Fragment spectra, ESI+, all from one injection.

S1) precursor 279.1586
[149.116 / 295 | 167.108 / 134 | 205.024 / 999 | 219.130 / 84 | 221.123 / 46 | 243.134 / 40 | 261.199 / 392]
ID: Tentative composition C16H23O4+. This scan alone may not settle the call. Much of the strong signal is not assigned to this ion. It comes off at 33.8 min.

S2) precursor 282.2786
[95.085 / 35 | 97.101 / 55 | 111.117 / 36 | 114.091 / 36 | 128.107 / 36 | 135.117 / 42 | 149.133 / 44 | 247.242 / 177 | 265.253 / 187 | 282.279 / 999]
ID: A weak lead: FA 18:1 amide, C18H35NO, [M+H]+. It comes off at 33.8 min.
Peaks: 282.279 C18H36NO+ (precursor); 265.253 C18H33O+; 247.242 C18H31+; 149.133 C11H17+; 135.117 C10H15+; 128.107 C7H14NO+; 114.091 C6H12NO+; 111.117 C8H15+; 97.101 C7H13+; 95.085 C7H11+

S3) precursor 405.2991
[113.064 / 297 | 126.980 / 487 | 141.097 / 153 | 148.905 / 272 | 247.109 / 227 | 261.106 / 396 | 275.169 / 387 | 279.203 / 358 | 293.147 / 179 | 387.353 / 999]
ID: Tentative composition C25H41O4+. This scan alone may not settle the call. Much of the strong signal is not assigned to this ion. It comes off at 33.9 min.

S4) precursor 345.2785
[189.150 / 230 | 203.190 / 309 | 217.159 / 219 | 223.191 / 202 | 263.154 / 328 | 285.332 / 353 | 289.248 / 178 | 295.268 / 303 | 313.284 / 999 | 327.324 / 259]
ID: Tentative composition C23H37O2+. This scan alone may not settle the call. Much of the strong signal is not assigned to this ion. It comes off at 33.9 min.

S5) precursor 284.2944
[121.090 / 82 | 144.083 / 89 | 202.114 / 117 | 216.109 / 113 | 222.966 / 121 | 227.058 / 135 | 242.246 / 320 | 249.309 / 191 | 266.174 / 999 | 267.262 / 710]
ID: Tentative composition C18H38NO+. Much of the strong signal is not assigned to this ion. It comes off at 34.0 min.

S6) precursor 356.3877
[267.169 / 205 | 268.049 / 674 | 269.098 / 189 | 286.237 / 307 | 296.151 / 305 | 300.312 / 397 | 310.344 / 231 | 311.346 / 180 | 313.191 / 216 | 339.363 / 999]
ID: Tentative composition C23H50NO+. It comes off at 34.0 min.

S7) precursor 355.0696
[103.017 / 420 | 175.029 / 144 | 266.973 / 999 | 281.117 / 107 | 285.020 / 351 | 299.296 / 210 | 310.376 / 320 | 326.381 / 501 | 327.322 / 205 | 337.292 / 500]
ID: Reads as siloxane background ion. This scan alone may not settle the call. It comes off at 34.1 min.

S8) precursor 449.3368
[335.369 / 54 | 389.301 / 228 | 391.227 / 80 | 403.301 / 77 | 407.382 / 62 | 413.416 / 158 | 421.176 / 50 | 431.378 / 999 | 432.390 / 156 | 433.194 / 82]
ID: Tentative composition C26H45N2O4+. This scan alone may not settle the call. Much of the strong signal is not assigned to this ion. It comes off at 34.1 min.

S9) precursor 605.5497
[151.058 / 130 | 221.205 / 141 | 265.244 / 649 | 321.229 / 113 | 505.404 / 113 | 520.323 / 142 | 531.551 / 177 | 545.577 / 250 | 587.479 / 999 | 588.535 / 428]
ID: Composition C39H73O4+; not identified further. This scan alone may not settle the call. Much of the strong signal is not assigned to this ion. It comes off at 34.2 min.

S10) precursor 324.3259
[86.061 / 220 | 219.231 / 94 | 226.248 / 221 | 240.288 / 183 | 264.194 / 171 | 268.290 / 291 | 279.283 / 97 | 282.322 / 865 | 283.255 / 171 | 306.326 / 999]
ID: Tentative composition C21H42NO+. This scan alone may not settle the call. Much of the strong signal is not assigned to this ion. It comes off at 34.2 min.

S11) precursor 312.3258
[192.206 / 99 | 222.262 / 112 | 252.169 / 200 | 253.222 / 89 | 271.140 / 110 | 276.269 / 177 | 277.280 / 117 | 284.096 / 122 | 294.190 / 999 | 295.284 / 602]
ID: Tentative composition C20H42NO+. This scan alone may not settle the call. Much of the strong signal is not assigned to this ion. It comes off at 34.3 min.

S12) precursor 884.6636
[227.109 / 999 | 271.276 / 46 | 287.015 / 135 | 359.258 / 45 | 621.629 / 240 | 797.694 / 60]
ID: Tentative composition C46H94NO14+. This scan alone may not settle the call. Much of the strong signal is not assigned to this ion. It comes off at 34.3 min.

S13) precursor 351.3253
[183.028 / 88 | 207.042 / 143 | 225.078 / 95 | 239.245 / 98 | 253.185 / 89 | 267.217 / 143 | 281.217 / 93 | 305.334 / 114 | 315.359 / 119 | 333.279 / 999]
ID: Composition C23H43O2+; not identified further. This scan alone may not settle the call. Much of the strong signal is not assigned to this ion. It comes off at 34.4 min.

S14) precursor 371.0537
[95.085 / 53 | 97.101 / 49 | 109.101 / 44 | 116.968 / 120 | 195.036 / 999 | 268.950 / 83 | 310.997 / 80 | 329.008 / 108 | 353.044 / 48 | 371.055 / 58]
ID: Reads as metal adduct ion. This scan alone may not settle the call. It comes off at 34.4 min.

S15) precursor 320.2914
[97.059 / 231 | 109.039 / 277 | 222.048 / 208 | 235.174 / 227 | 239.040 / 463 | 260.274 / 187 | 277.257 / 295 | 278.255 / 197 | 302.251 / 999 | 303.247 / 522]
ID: Composition C19H39NNaO+; not identified further. Another ion of the same compound would help confirm this. Much of the strong signal is not assigned to this ion. It comes off at 34.6 min.

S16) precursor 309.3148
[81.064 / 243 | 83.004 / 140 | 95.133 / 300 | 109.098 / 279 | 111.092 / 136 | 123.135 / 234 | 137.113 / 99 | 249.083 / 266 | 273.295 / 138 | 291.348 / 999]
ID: Composition C21H41O+; not identified further. This scan alone may not settle the call. Much of the strong signal is not assigned to this ion. It comes off at 34.6 min.

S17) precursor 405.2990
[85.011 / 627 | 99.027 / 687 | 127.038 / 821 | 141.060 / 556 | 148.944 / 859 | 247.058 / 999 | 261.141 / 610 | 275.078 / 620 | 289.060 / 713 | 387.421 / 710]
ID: Tentative composition C25H41O4+. This scan alone may not settle the call. Much of the strong signal is not assigned to this ion. It comes off at 34.8 min.

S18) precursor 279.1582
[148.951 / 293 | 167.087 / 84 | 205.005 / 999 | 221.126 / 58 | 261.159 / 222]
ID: Composition C16H23O4+; not identified further. This scan alone may not settle the call. Much of the strong signal is not assigned to this ion. It comes off at 34.9 min.

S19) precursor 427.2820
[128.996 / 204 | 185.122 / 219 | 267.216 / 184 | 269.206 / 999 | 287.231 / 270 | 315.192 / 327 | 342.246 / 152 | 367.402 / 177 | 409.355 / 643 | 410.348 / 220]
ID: Tentative composition C25H40NaO4+. Another ion of the same compound would help confirm this. Much of the strong signal is not assigned to this ion. It comes off at 35.1 min.

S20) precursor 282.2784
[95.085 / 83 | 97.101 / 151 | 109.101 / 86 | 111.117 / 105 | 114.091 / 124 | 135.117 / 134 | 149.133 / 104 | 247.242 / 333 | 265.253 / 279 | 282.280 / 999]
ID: A weak lead: FA 18:1 amide, C18H35NO, [M+H]+. It comes off at 35.2 min.
Peaks: 282.280 C18H36NO+ (precursor); 265.253 C18H33O+; 247.242 C18H31+; 149.133 C11H17+; 135.117 C10H15+; 114.091 C6H12NO+; 111.117 C8H15+; 109.101 C8H13+; 97.101 C7H13+; 95.085 C7H11+

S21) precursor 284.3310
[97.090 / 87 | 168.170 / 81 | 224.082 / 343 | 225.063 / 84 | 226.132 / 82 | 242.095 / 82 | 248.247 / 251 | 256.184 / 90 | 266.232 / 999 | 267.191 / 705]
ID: Tentative composition C19H42N+. This scan alone may not settle the call. Much of the strong signal is not assigned to this ion. It comes off at 35.5 min.

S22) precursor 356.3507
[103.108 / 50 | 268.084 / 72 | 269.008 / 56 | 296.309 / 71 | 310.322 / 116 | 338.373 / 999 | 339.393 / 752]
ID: Tentative composition C22H46NO2+. Much of the strong signal is not assigned to this ion. It comes off at 35.5 min.

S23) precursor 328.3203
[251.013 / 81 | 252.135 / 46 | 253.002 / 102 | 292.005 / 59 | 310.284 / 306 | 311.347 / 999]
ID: Tentative composition C20H42NO2+. Much of the strong signal is not assigned to this ion. It comes off at 35.6 min.

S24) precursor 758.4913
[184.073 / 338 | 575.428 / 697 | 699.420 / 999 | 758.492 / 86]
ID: A weak lead: PC 30:1;O2, C38H74NO10P, [M+Na]+. It comes off at 35.6 min.
Peaks: 758.492 C38H74NNaO10P+ (precursor); 699.420 C35H65NaO10P+

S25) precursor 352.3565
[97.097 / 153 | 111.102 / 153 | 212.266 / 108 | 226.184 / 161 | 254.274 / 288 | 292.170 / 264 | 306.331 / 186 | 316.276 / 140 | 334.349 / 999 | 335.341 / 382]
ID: Tentative composition C23H46NO+. Much of the strong signal is not assigned to this ion. It comes off at 35.7 min.

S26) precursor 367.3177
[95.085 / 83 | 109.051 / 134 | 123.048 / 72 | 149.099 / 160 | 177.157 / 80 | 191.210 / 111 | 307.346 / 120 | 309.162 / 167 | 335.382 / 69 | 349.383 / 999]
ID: Tentative composition C21H44NaO3+. Another ion of the same compound would help confirm this. Much of the strong signal is not assigned to this ion. It comes off at 35.8 min.

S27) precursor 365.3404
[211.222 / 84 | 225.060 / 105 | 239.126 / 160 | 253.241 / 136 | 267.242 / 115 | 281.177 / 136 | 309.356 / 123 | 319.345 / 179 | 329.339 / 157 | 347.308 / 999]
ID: Composition C24H45O2+; not identified further. This scan alone may not settle the call. Much of the strong signal is not assigned to this ion. It comes off at 35.8 min.

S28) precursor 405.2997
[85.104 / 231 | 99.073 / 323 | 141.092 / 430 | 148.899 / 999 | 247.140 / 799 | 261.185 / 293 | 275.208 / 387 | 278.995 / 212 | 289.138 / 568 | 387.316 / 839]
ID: Tentative composition C25H41O4+. This scan alone may not settle the call. Much of the strong signal is not assigned to this ion. It comes off at 35.8 min.

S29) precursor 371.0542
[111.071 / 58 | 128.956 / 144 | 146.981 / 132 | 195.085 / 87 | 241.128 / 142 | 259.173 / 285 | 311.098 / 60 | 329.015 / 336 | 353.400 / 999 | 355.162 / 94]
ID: Reads as metal adduct ion. This scan alone may not settle the call. It comes off at 35.9 min.

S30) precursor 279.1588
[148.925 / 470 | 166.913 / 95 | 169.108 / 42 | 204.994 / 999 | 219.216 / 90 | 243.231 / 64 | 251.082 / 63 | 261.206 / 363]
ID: Composition C16H23O4+; not identified further. This scan alone may not settle the call. Much of the strong signal is not assigned to this ion. It comes off at 35.9 min.

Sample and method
Species: Homo sapiens
MS platform: LTQ Orbitrap Velos
Sample: material: Calu-3 2B4 cells; method: lipidomics, positive mode; time: 0 hours; treatment: mock infection
Title: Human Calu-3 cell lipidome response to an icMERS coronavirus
